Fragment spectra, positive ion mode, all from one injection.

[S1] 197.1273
197.1276:999 (C10H17N2O2+ (precursor)); 183.1519:76; 169.1277:37; 166.0732:49; 147.1160:64; 147.0947:49; 130.1079:33; 130.0882:32; 129.1033:178 (C6H13N2O+ loss of C4H4O); 121.0806:70;
120.0808:527 (C8H10N+ loss of C2H7NO2); 120.0589:70; 103.0474:70; 84.0798:69 (C5H10N+)
Ion formula C10H17N2O2+; adduct and structure open. A better scan would help confirm this. Elutes at 1.6 min.
Chance of each structure for C10H16N2O2 [M+H]+: N-(2-oxoazepan-3-yl)but-2-enamide, CC=CC(=O)NC1CCCCNC1=O 0.13; none of these 0.87

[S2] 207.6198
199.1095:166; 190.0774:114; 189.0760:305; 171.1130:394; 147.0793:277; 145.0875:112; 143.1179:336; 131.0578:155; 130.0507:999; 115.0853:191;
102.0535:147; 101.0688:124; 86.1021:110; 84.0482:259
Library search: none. No formula scored well. Elutes at 1.8 min.

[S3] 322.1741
322.1738:493 (C16H24N3O4+ (precursor)); 248.1470:121; 247.1431:999 (C14H19N2O2+ loss of C2H5NO2); 244.1373:41; 224.1076:89; 223.1067:593 (C11H15N2O3+ loss of C5H9NO); 220.1537:63; 219.1479:567 (C13H19N2O+); 120.0803:489 (C8H10N+); 110.0737:57
Likely Val-Phe-Gly, CC(C)C(N)C(=O)NC(Cc1ccccc1)C(=O)NCC(=O)O or a close isomer (C16H23N3O4, [M+H]+). Likely class: Polypeptides. Elutes at 1.7 min.
Chance of each structure for C16H23N3O4 [M+H]+: Val-Phe-Gly, CC(C)C(N)C(=O)NC(Cc1ccccc1)C(=O)NCC(=O)O 0.75; none of these 0.25

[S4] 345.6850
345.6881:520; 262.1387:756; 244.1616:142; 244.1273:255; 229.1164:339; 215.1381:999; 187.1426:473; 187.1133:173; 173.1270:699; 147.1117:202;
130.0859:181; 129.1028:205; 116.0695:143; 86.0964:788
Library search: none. No formula scored well. By mass alone: 116.0695 C5H10NO2+, 86.0964 C5H12N+. Commonly read as 86.0964 (leucine or isoleucine immonium), though other structures fit. Elutes at 1.6 min.

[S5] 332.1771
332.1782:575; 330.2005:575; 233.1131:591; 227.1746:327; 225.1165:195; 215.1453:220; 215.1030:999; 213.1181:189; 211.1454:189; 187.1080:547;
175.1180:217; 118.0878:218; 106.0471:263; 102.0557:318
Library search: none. No formula scored well. By mass alone: 118.0878 C5H12NO2+, 102.0557 C4H8NO2+. Elutes at 1.7 min.

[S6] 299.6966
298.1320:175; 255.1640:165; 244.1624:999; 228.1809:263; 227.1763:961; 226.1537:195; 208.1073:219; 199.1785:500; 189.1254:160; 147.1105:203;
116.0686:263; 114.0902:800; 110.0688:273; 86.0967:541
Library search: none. No formula scored well. By mass alone: 86.0967 C5H12N+. Commonly read as 86.0967 (leucine or isoleucine immonium), though other structures fit. Elutes at 1.8 min.

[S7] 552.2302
552.2316:176 (C24H34N5O10+ (precursor)); 366.1605:53 (C12H24N5O8+); 350.1317:114; 244.1294:118 (C10H18N3O4+); 204.1014:121 (C12H14NO2+); 203.1014:999 (C8H15N2O4+); 187.0688:44; 136.0764:76 (C8H10NO+)
C24H34N5O10+; most likely C24H33N5O10 as [M+H]+. No structure assigned. Likely class: Polypeptides. A better scan would help confirm this. Elutes at 1.6 min.
Chance of each structure for C24H33N5O10 [M+H]+: CC(NC(=O)C(N)CC(=O)O)C(=O)NC(Cc1ccc(O)cc1)C(=O)N1CCCC1C(=O)NC(CO)C(=O)O 0.49; none of these 0.51

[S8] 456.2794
456.2795:159 (C21H38N5O6+ (precursor)); 245.1302:134; 244.1275:999; 147.0764:58 (C5H11N2O3+)
Tentative composition C21H38N5O6+. Elutes at 1.7 min.

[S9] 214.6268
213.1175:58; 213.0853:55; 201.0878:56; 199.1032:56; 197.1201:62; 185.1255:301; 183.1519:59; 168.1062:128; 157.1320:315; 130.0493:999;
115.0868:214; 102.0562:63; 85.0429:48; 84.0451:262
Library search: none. No formula scored well. Elutes at 1.6 min.

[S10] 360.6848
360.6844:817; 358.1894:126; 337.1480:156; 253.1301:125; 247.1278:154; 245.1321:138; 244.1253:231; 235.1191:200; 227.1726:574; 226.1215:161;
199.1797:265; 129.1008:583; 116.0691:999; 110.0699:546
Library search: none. No formula scored well. By mass alone: 116.0691 C5H10NO2+. Elutes at 1.8 min.

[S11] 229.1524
229.1533:999 (C11H21N2O3+ (precursor)); 213.1528:60; 212.1074:56; 211.1047:331; 190.0059:44; 185.1176:39; 183.1134:119 (C9H15N2O2+ loss of C2H6O); 173.0659:41; 158.9922:36; 155.1190:40 (C8H15N2O+ loss of C3H6O2);
118.0846:90 (C5H12NO2+); 116.0694:377 (C5H10NO2+); 97.9905:41; 86.0954:121 (C5H12N+)
Tentative composition C11H21N2O3+. Likely class: Carboxylic acids and derivatives. Elutes at 1.6 min.
Chance of each structure for C11H20N2O3 [M+H]+: H-Ile-Pro-OH, CCC(C)C(N)C(=O)N1CCCC1C(=O)O 0.12; Leucylproline, CC(C)CC(N)C(=O)N1CCCC1C(=O)O 0.11; none of these 0.77

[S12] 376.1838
376.1825:864 (C19H26N3O5+ (precursor)); 279.1313:159 (C14H19N2O4+ loss of C5H7NO); 270.1791:215; 263.1327:132; 262.1245:173; 261.1218:999 (C14H17N2O3+); 245.0773:123; 235.1421:104 (C13H19N2O2+); 234.1315:95; 233.1264:621 (C13H17N2O2+);
205.1163:218 (C8H17N2O4+); 171.1096:66; 136.0738:123 (C8H10NO+); 116.0715:317 (C5H10NO2+)
Tentatively Pro-Tyr-Pro, O=C(NC(Cc1ccc(O)cc1)C(=O)N1CCCC1C(=O)O)C1CCCN1 or a related isomer (C19H25N3O5, [M+H]+). Elutes at 1.7 min.
Chance of each structure for C19H25N3O5 [M+H]+: Pro-Tyr-Pro, O=C(NC(Cc1ccc(O)cc1)C(=O)N1CCCC1C(=O)O)C1CCCN1 0.69; none of these 0.31

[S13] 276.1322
276.1363:311 (C14H18N3O3+ (precursor)); 260.1145:222; 259.1060:999 (C14H15N2O3+ loss of NH3); 245.0840:80; 244.1627:48; 232.0997:67; 231.1096:470; 203.1170:72 (C12H15N2O+ loss of C2H3NO2); 186.0907:99 (C12H12NO+ loss of C2H6N2O2); 184.0573:53;
156.0736:51; 120.0803:238 (C8H10N+); 106.0491:51 (C3H8NO3+); 84.0474:75
Tentatively Cyclo(S-Phe-S-Gln), NC(=O)CCC1NC(=O)C(Cc2ccccc2)NC1=O or a related isomer (C14H17N3O3, [M+H]+). Likely class: Carboxylic acids and derivatives. Elutes at 1.7 min.
Chance of each structure for C14H17N3O3 [M+H]+: Cyclo(S-Phe-S-Gln), NC(=O)CCC1NC(=O)C(Cc2ccccc2)NC1=O 0.59; none of these 0.41

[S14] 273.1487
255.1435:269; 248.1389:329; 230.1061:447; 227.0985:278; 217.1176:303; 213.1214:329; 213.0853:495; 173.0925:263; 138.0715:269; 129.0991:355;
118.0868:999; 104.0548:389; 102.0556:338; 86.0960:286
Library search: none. No formula scored well. By mass alone: 86.0960 C5H12N+. Commonly read as 86.0960 (leucine or isoleucine immonium), though other structures fit. Elutes at 1.7 min.

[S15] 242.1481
242.1482:546 (C11H20N3O3+ (precursor)); 227.1270:47; 226.1236:146; 225.1208:999 (C11H17N2O3+ loss of NH3); 200.1457:46; 197.1263:491 (C10H17N2O2+ loss of CH3NO); 147.1166:53; 113.0727:43
Tentatively CC(C)CC1NC(=O)C(CCC(N)=O)NC1=O or a related isomer (C11H19N3O3, [M+H]+). Likely class: Carboxylic acids and derivatives. Elutes at 1.6 min.
Chance of each structure for C11H19N3O3 [M+H]+: CC(C)CC1NC(=O)C(CCC(N)=O)NC1=O 0.69; none of these 0.31

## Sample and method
Species: Staphylococcus saprophyticus
Instrument: maXis
Preparation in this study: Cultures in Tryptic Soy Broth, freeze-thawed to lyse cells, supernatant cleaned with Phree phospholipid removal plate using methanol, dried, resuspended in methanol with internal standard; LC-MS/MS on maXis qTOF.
Run details: setting: healthy human skin isolate; medium: Tryptic Soy Broth; material: bacterial culture supernatant extract; extract: methanol
Study: Staphylococcus healthy skin isolates
